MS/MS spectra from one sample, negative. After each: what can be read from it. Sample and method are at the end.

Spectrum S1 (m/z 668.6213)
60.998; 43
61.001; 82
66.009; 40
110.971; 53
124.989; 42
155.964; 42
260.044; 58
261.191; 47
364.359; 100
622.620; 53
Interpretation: Ion formula probably C41H82NO5-. Some main peaks are unassigned, so the spectrum may be mixed. RT 12.6 min.

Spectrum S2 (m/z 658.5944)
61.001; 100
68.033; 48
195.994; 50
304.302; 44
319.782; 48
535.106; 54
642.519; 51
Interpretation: Ion formula probably C40H81ClNO3-. Another ion of the same compound would help confirm this. Some main peaks are unassigned, so the spectrum may be mixed. RT 12.6 min.

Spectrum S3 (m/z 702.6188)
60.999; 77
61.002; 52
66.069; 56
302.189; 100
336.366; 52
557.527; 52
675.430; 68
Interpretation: Ion formula probably C42H85ClNO4-. Another ion of the same compound would help confirm this. RT 12.6 min.

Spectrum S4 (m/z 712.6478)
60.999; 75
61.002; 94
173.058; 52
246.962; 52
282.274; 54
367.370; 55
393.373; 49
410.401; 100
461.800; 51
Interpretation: Ion formula probably C43H86NO6-. Some main peaks are unassigned, so the spectrum may be mixed. RT 12.6 min.

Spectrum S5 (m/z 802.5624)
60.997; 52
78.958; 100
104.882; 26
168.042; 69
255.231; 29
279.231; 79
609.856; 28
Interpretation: Ion formula probably C43H81NO10P-. RT 12.7 min.

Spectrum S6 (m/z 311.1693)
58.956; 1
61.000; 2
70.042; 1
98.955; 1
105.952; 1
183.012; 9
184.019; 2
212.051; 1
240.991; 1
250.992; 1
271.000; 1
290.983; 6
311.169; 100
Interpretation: C17H27O3S-; most likely C17H28O3S as [M-H]-. No structure assigned. RT 12.7 min.

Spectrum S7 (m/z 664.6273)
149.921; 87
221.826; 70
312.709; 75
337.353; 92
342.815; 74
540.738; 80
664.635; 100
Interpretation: Reads as inorganic or metal-containing ion. (p = 0.65). RT 12.7 min.

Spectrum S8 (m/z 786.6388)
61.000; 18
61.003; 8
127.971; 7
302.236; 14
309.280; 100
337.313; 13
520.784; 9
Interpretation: C45H89NO7P-; most likely C45H90NO7P as [M-H]-. No structure assigned. Likely class: Glycerophospholipids. (p = 0.90). RT 12.7 min.
Peak assignments: 337.313: C22H41O2-; 309.280: C20H37O2-; 302.236: C16H32NO4-

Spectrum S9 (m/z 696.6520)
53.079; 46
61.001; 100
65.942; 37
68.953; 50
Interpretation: Ion formula probably C43H86NO5-. Some main peaks are unassigned, so the spectrum may be mixed. RT 12.7 min.

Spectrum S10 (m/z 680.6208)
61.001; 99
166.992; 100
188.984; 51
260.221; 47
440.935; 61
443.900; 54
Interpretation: Ion formula probably C42H82NO5-. Some main peaks are unassigned, so the spectrum may be mixed. RT 12.8 min.

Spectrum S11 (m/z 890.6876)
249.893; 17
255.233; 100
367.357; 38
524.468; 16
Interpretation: C49H97NO10P-; most likely C48H96NO8P as [M+HCOO]-. No structure assigned. Likely class: Glycerophospholipids. (p = 0.78). RT 12.8 min.
Peak assignments: 255.233: C16H31O2-

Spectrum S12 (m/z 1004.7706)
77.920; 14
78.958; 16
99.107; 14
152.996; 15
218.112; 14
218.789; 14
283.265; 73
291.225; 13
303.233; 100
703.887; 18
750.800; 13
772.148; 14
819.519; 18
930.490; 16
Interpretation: Ion formula probably C59H107NO9P-. (p = 0.51). RT 12.8 min.
Structure candidates for C59H108NO9P [M-H]-, most likely first: CCC=CCC=CCC=CCC=CCCCCCCC(=O)OCC(COP(=O)(O)OCCNC(=O)CCCCCCCCCCCCCCC)OC(=O)CCCCCCCCCCCCCCCCC, p=0.10; CCC=CCC=CCC=CCC=CCCCCCCC(=O)OC(COC(=O)CCCCCCCCCCCCCCCCC)COP(=O)(O)OCCNC(=O)CCCCCCCCCCCCCCC, p=0.07; not listed, p=0.83
Peak assignments: 303.233: C20H31O2-; 283.265: C18H35O2-; 152.996: C3H6O5P-

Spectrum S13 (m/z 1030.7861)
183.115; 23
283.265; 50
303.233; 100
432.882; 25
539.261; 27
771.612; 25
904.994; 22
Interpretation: Ion formula probably C61H109NO9P-. (p = 0.68). RT 12.8 min.
Structure candidates for C61H110NO9P [M-H]-, most likely first: CCC=CCC=CCC=CCC=CCCCCCCC(=O)OC(COC(=O)CCCCCCCCCCCCCCCCC)COP(=O)(O)OCCNC(=O)CCCCCCCCCC=CCCCCCC, p=0.10; CCC=CCC=CCC=CCC=CCCCCCCC(=O)OC(COC(=O)CCCCCCCCCCCCCCCCC)COP(=O)(O)OCCNC(=O)CCCCCCCC=CCCCCCCCC, p=0.05; CCCCCC=CCC=CCC=CCC=CCCCC(=O)OC(COC(=O)CCCCCCCCCCCCCCCCC)COP(=O)(O)OCCNC(=O)CCCCCCCC=CCCCCCCCC, p=0.05; CCCCCC=CCC=CCC=CCC=CCCCC(=O)OC(COC(=O)CCCCCCCCCCCCCCCCC)COP(=O)(O)OCCNC(=O)CCCCCCCCCC=CCCCCCC, p=0.04; CCC=CCC=CCC=CCC=CCCCCCCC(=O)OCC(COP(=O)(O)OCCNC(=O)CCCCCCCCCCCCC)OC(=O)CCCCCCCCCCCC=CCCCCCCCC, p=0.04; not listed, p=0.72
Peak assignments: 771.612: C48H84O5P-; 303.233: C20H31O2-; 283.265: C18H35O2-

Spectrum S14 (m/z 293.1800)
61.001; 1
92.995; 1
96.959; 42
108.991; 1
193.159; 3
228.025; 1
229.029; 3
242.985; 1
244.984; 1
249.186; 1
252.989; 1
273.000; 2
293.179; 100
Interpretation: C14H29O4S-; most likely C14H30O4S as [M-H]-. No structure assigned. RT 12.8 min.

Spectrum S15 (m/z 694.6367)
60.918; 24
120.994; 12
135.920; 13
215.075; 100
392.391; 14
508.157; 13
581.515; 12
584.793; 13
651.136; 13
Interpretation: Ion formula probably C43H84NO5-. RT 12.9 min.

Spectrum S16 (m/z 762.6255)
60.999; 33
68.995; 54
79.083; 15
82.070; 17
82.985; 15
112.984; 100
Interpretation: Ion formula probably C44H85NNaO7-. Another ion of the same compound would help confirm this. RT 12.9 min.

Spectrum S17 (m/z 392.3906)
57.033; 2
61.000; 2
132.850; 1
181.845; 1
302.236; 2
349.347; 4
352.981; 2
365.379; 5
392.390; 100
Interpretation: Ion formula probably C26H50NO-. RT 12.9 min.

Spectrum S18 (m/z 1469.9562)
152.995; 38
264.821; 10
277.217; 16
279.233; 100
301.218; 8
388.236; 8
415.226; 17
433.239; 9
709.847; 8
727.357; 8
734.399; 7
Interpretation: Ion formula probably C83H139O17P2-. Likely class: Glycerophospholipids. (p = 0.66). RT 12.9 min.
Peak assignments: 415.226: C21H36O6P-; 301.218: C20H29O2-; 279.233: C18H31O2-; 277.217: C18H29O2-

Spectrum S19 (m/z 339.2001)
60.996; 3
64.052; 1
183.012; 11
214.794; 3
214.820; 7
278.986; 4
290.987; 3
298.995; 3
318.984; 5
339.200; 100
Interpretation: C19H31O3S-; most likely C19H32O3S as [M-H]-. No structure assigned. RT 13.0 min.

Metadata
Species: Mus musculus
MS platform: Thermo Q Exactive HF-X Orbitrap
Run details: strain: C57BL/6J; material: liver; extract: water/methanol/MTBE liquid-liquid partition; genotype: p53 K316P mutant; method: reversed phase C18 lipidomics, positive/negative switching; experimental factor(s): p53 K316P m/m
Study: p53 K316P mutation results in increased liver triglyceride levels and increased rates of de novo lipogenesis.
